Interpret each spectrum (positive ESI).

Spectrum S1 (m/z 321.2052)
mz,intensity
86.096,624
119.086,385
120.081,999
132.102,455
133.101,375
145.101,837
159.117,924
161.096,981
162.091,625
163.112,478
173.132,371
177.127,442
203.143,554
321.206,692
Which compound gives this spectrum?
Small ions: 173.132 C13H17+, 163.112 C11H15O+, 159.117 C12H15+, 145.101 C11H13+, 133.101 C10H13+, 132.102 C6H14NO2+, 120.081 C8H10N+, 119.086 C9H11+, 86.096 C5H12N+. Possible markers: 120.081 (phenylalanine immonium), 86.096 (leucine or isoleucine immonium). No confident formula. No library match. Elutes at 4.3 min.

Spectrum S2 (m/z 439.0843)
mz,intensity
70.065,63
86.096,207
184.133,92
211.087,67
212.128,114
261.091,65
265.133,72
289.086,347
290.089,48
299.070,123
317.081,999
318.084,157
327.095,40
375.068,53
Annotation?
Small ions: 86.096 C5H12N+, 70.065 C4H8N+. Possible markers: 86.096 (leucine or isoleucine immonium). No confident formula. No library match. Elutes at 4.3 min.

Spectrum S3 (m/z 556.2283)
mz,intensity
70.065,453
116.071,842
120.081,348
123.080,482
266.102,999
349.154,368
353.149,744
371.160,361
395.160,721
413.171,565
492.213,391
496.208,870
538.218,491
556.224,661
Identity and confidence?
Losses from the precursor: H2O to 538.218, C2H4O2 to 496.208, CH2O2 + H2O to 492.213, C8H13NO5 to 353.149. Ranked ion formulas (unconfirmed): C28H34N3O9+ (100% of fragment height). The first would be C28H33N3O9 as [M+H]+. Assuming C28H34N3O9+: fragment formulas: 538.218 C28H32N3O8+, 496.208 C26H30N3O7+, 492.213 C27H30N3O6+, 413.171 C22H25N2O6+, 395.160 C22H23N2O5+, 371.160 C20H23N2O5+, 353.149 C20H21N2O4+, 349.154 C21H21N2O3+, 266.102 C13H16NO5+, 123.080 C8H11O+, 120.081 C8H10N+, 116.071 C5H10NO2+, 70.065 C4H8N+. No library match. Elutes at 4.3 min.

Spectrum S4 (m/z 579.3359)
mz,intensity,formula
81.070,51,C6H9+
99.080,82,C6H11O+
100.112,223,C6H14N+
142.026,151,C7H5NNaO+
184.133,87,C10H18NO2+
212.128,132,C11H18NO3+
251.137,67,C11H20N2NaO3+
319.199,69,C16H28N2NaO3+
376.220,107,C18H31N3NaO4+
430.303,104,C23H41N3NaO3+
474.294,355,C24H41N3NaO5+
517.336,62,C26H46N4NaO5+ loss of CH2O3
561.325,71,C27H46N4NaO7+ loss of H2O
579.336,999,precursor
Annotation?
C27H48N4NaO8+; most likely C27H48N4O8 as [M+Na]+. No structure assigned. Elutes at 4.3 min.

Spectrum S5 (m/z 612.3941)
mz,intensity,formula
58.065,81,C3H8N+
70.065,182,C4H8N+
86.096,999,C5H12N+
100.112,84,C6H14N+
157.097,88,C7H13N2O2+
184.133,332,C10H18NO2+
194.118,377,C11H16NO2+
212.128,716,C11H18NO3+
438.296,537,C23H40N3O5+
439.296,126,C27H39N2O3+
453.306,120,C23H41N4O5+
481.296,101,
499.312,112,C24H43N4O7+
612.394,149,precursor
Identity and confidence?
C30H54N5O8+; most likely C30H53N5O8 as [M+H]+. No structure assigned. Elutes at 4.4 min.

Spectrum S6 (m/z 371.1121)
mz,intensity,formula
57.034,80,C3H5O+
129.055,76,C6H9O3+
147.065,96,C6H11O4+
199.039,56,C12H7O3+
200.047,80,C12H8O3+•
201.055,192,C12H9O3+
208.079,84,
226.090,137,
229.049,52,C13H9O4+
236.074,67,
269.081,54,C16H13O4+
297.076,77,C17H13O5+ loss of C3H6O2
353.152,92,
371.112,999,precursor
What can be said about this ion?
C20H19O7+; most likely C20H18O7 as [M+H]+. No structure assigned. Elutes at 4.4 min.

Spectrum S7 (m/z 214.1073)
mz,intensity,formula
56.965,51,
57.070,108,C4H9+
81.070,54,C6H9+
85.065,72,C5H9O+
86.096,86,C5H12N+
95.086,57,C7H11+
100.112,91,C6H14N+
148.046,67,
156.081,48,
161.036,65,
170.041,176,
172.097,999,C8H14NO3+ loss of C2H2O
179.046,118,
214.107,217,precursor
Which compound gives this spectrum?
C10H16NO4+; most likely C10H15NO4 as [M+H]+. No structure assigned. Elutes at 4.4 min.

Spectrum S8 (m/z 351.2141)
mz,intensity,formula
67.054,66,C5H7+
81.070,83,C6H9+
93.070,62,C7H9+
95.086,90,C7H11+
107.085,65,C8H11+
109.101,58,C8H13+
123.080,101,C8H11O+
277.216,72,C18H29O2+ loss of H3NaO3
305.080,81,
315.065,75,
332.222,68,
333.075,273,
333.202,136,
351.214,999,precursor
What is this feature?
C18H32NaO5+; most likely C18H32O5 as [M+Na]+. No structure assigned. Elutes at 4.4 min.

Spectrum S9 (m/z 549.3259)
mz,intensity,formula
86.096,139,C5H12N+
212.128,100,C11H18NO3+
251.136,91,C11H20N2NaO3+
252.120,133,C11H19NNaO4+
351.189,656,
362.205,125,C17H29N3NaO4+
365.204,108,
402.272,83,C21H37N3NaO3+
416.288,73,C22H39N3NaO3+
446.262,566,C22H37N3NaO5+
447.265,75,
460.278,249,C23H39N3NaO5+ loss of C3H7NO2
464.273,223,C22H39N3NaO6+ loss of C4H7NO
549.326,999,precursor
What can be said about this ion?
Best ion formula, uncertain: C26H46N4NaO7+. Elutes at 4.4 min.

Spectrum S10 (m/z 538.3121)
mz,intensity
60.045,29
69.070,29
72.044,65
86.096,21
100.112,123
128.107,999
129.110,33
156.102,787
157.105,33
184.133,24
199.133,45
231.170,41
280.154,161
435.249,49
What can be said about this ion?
Ranked ion formulas (unconfirmed): C27H44N3O8+ (88% of fragment height). Assuming C27H44N3O8+: fragments: 435.249 C23H35N2O6+, 280.154 C15H22NO4+, 231.170 C11H23N2O3+, 199.133 C11H19O3+, 156.102 C8H14NO2+, 128.107 C7H14NO+, 100.112 C6H14N+, 72.044 C3H6NO+. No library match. Elutes at 4.4 min.

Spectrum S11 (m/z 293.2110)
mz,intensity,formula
81.070,191,C6H9+
93.070,134,C7H9+
95.086,167,C7H11+
107.086,142,C8H11+
121.028,941,C7H5O2+
121.101,139,C9H13+
229.086,218,
239.179,120,C18H23+ loss of 3 H2O
249.112,199,
257.081,999,
258.084,121,
275.091,327,
275.200,385,C18H27O2+ loss of H2O
293.210,209,precursor
Which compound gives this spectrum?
The ion is C18H29O3+. Elutes at 4.4 min.

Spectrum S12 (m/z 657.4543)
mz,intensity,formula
70.065,71,C4H8N+
86.096,999,C5H12N+
87.100,30,
100.112,28,
168.102,30,
184.133,245,C10H18NO2+
212.128,654,C11H18NO3+
213.132,45,
297.217,43,C16H29N2O3+
325.212,71,C17H29N2O4+
438.296,832,C23H40N3O5+
439.299,121,
523.350,105,C27H47N4O6+
637.357,32,
Which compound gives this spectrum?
Best ion formula, uncertain: C32H61N6O8+. Elutes at 4.4 min.

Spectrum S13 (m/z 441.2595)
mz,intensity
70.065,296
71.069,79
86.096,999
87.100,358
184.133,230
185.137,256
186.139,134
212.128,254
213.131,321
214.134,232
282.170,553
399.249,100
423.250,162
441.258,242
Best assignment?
Losses from the precursor: H2O to 423.250, C2H2O to 399.249. Small ions: 86.096 C5H12N+, 70.065 C4H8N+. Possible markers: 86.096 (leucine or isoleucine immonium), 70.065 (proline immonium). No confident formula. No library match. Elutes at 4.4 min.

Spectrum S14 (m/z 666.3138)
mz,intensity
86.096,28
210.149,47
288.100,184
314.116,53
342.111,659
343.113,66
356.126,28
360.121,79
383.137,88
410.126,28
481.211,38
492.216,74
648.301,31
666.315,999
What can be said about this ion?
Ranked ion formulas (unconfirmed): C37H45N3NaO7+ (96% of fragment height). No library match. Elutes at 4.4 min.

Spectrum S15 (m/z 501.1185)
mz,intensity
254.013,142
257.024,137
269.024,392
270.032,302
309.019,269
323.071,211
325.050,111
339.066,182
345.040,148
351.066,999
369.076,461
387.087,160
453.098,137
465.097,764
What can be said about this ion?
Losses from the precursor: 2 H2O to 465.097, C5H8O4 to 369.076, C6H10O5 to 339.066. No confident formula. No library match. Elutes at 4.4 min.

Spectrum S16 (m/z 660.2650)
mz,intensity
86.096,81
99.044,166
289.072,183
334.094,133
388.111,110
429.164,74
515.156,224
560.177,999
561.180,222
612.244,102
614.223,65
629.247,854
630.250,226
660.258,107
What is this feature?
Small ions: 99.044 C5H7O2+, 86.096 C5H12N+. No confident formula. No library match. Elutes at 4.4 min.

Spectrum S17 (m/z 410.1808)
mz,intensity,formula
79.054,244,C6H7+
81.034,529,C5H5O+
91.054,244,C7H7+
93.070,264,C7H9+
95.049,390,C6H7O+
95.086,222,C7H11+
99.044,234,C5H7O2+
105.070,415,C8H9+
119.049,999,C8H7O+
123.080,500,C8H11O+
133.065,358,C9H9O+
137.060,241,C8H9O2+
169.086,286,C9H13O3+
179.070,270,C10H11O3+
Annotation?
Best ion formula, uncertain: C20H28NO8+. Elutes at 4.5 min.
Structure candidates for C20H24O8 [M+NH4]+, most likely first: Vermiculine, CC(=O)CC1CCC(=O)C=CC(=O)OC(CC(C)=O)CCC(=O)C=CC(=O)O1 21%; Vermiculinic acid, CC(=O)C=CCCC(=O)C=CC(=O)OC(CCC(=O)C=CC(=O)O)CC(C)=O 13%; not listed 66%

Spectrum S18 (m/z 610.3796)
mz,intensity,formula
58.065,535,C3H8N+
86.096,325,C5H12N+
100.112,250,C6H14N+
114.055,999,C5H8NO2+
175.108,577,C7H15N2O3+
192.102,560,C11H14NO2+
202.107,333,C9H16NO4+
210.113,289,C11H16NO3+
287.160,621,C13H23N2O5+
451.291,260,C23H39N4O5+
469.302,302,C23H41N4O6+
483.281,289,C23H39N4O7+
497.296,442,C24H41N4O7+
610.380,897,precursor
Annotation?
Tentatively Hydroxydestruxin B, CCC(C)C1NC(=O)C2CCCN2C(=O)C(CC(C)(C)O)OC(=O)CCNC(=O)C(C)N(C)C(=O)C(C(C)C)N(C)C1=O or a related isomer (C30H51N5O8, [M+H]+). Likely class: Peptidomimetics. Elutes at 4.5 min.
Structure candidates for C30H51N5O8 [M+H]+, most likely first: Hydroxydestruxin B, CCC(C)C1NC(=O)C2CCCN2C(=O)C(CC(C)(C)O)OC(=O)CCNC(=O)C(C)N(C)C(=O)C(C(C)C)N(C)C1=O 26%; not listed 74%

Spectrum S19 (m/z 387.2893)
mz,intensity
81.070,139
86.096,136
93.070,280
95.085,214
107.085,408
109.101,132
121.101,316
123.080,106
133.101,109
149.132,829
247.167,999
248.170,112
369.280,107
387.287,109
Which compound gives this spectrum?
Losses from the precursor: H2O to 369.280. Small ions: 149.132 C11H17+, 133.101 C10H13+, 123.080 C8H11O+, 121.101 C9H13+, 109.101 C8H13+, 107.085 C8H11+, 95.085 C7H11+, 93.070 C7H9+, 86.096 C5H12N+, 81.070 C6H9+. No confident formula. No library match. Elutes at 4.5 min.

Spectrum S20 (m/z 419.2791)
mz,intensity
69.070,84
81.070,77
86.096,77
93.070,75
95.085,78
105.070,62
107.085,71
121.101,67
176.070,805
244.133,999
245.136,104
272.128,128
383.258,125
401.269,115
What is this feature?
Best ion formula, uncertain: C25H39O5+. Much of the strong signal is not assigned to this ion. Elutes at 4.5 min.

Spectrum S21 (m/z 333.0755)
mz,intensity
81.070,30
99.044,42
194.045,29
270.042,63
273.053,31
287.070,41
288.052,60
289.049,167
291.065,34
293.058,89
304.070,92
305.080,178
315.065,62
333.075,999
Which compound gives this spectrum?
The ion is C20H13O5+. Elutes at 4.5 min.

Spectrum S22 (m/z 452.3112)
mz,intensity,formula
69.070,25,
70.065,261,C4H8N+
100.112,999,C6H14N+
101.115,40,
184.133,405,C10H18NO2+
185.137,28,
212.128,506,C11H18NO3+
213.131,38,
297.217,20,
303.065,48,
325.212,30,
331.060,72,
332.068,18,
452.312,107,precursor
Which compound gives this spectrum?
C24H42N3O5+; most likely C24H41N3O5 as [M+H]+. No structure assigned. Likely class: Peptidomimetics. Elutes at 4.5 min.

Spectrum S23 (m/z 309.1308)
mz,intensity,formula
81.070,35,C6H9+
95.086,45,C7H11+
107.085,30,C8H11+
109.065,28,C7H9O+
121.028,681,C7H5O2+
122.032,76,
123.044,57,C7H7O2+
123.080,30,C8H11O+
147.117,28,C11H15+
189.091,30,C12H13O2+
273.185,50,
291.121,30,C14H20NaO5+ loss of H2O
291.196,57,
309.131,999,precursor
Identity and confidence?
Best ion formula, uncertain: C14H22NaO6+. A better scan would help confirm this. Elutes at 4.5 min.

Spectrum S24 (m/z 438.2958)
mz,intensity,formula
55.055,20,
70.065,275,C4H8N+
86.096,999,C5H12N+
87.100,29,
100.112,75,C6H14N+
114.091,17,
184.133,488,C10H18NO2+
185.137,31,
210.149,13,
212.128,675,C11H18NO3+
213.131,50,
297.217,37,
325.212,56,C17H29N2O4+
438.296,160,precursor
What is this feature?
C23H40N3O5+; most likely C23H39N3O5 as [M+H]+. No structure assigned. Likely class: Peptidomimetics. Elutes at 4.5 min.

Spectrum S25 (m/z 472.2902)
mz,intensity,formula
81.070,152,C6H9+
84.081,124,C5H10N+
101.023,201,C4H5O3+
102.091,137,C5H12NO+
115.039,101,C5H7O3+
123.117,446,C9H15+
145.049,74,C6H9O4+
159.065,213,C7H11O4+
201.112,110,C10H17O4+
216.123,999,C10H18NO4+
217.126,60,
258.170,834,C13H24NO4+
259.173,69,
472.291,652,precursor
Identity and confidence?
Best ion formula, uncertain: C24H42NO8+. A better scan would help confirm this. Elutes at 4.5 min.

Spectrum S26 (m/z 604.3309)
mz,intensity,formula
199.133,32,C11H19O3+
208.003,17,
318.040,14,
362.065,14,
364.184,46,C16H27N3NaO5+
400.258,16,C21H35N3NaO3+
418.092,12,
477.268,104,C22H38N4NaO6+
478.112,15,
574.320,30,C27H45N5NaO7+ loss of CH2O
576.336,31,C27H47N5NaO7+ loss of CO
586.321,68,C28H45N5NaO7+ loss of H2O
587.322,14,
604.331,999,precursor
What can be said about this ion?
Best ion formula, uncertain: C28H47N5NaO8+. Elutes at 4.5 min.

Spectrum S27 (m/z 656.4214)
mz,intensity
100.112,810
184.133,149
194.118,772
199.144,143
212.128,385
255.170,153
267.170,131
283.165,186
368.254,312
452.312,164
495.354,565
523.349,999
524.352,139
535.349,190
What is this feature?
Small ions: 100.112 C6H14N+. No confident formula. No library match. Elutes at 4.5 min.

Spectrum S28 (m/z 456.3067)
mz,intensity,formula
70.065,521,C4H8N+
86.096,336,C5H12N+
100.112,283,C6H14N+
101.115,163,
132.102,221,C6H14NO2+
168.102,50,C9H14NO2+
184.133,699,C10H18NO2+
185.137,106,
186.139,51,
212.128,999,C11H18NO3+
213.131,137,
214.134,77,
325.212,66,C17H29N2O4+
438.296,114,C23H40N3O5+ loss of H2O
Annotation?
C23H42N3O6+; most likely C23H41N3O6 as [M+H]+. No structure assigned. Likely class: Carboxylic acids and derivatives. Elutes at 4.5 min.

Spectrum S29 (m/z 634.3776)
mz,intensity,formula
100.112,98,C6H14N+
184.133,35,C10H18NO2+
212.128,62,C11H18NO3+
264.168,31,C12H23N3NaO2+
310.174,21,C13H25N3NaO4+
319.199,58,
365.204,30,C17H30N2NaO5+
378.236,211,
379.239,24,
430.303,18,
474.294,39,
520.310,40,C24H43N5NaO6+
559.345,75,C28H48N4NaO6+ loss of C2H5NO2
634.377,999,precursor
Which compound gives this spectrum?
C30H53N5NaO8+; most likely C30H53N5O8 as [M+Na]+. No structure assigned. Elutes at 4.6 min.

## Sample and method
Organism or sample type: Alternaria
Mass spectrometer: Q Exactive
Material: fungal culture extract
Method: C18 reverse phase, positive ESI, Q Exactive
Extract: ethyl acetate
Time: 3 weeks
Data set: Chemical and Genetic Fungal Diversity
Tags: LCMS, ALTERNARIA
Accession: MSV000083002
